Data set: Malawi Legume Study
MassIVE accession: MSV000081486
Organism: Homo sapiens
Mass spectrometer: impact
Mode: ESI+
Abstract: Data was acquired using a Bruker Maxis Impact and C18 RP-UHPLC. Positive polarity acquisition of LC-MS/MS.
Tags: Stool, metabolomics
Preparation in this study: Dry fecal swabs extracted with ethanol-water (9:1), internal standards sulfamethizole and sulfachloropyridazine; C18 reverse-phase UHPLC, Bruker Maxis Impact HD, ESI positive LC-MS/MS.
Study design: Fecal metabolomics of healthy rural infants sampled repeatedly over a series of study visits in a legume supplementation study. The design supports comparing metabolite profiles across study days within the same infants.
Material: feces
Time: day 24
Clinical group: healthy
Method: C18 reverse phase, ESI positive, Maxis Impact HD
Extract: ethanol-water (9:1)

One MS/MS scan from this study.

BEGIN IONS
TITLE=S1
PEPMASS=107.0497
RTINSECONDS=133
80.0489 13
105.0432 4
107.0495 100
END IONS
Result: Composition C7H7O+; not identified further. A better scan would help confirm this.
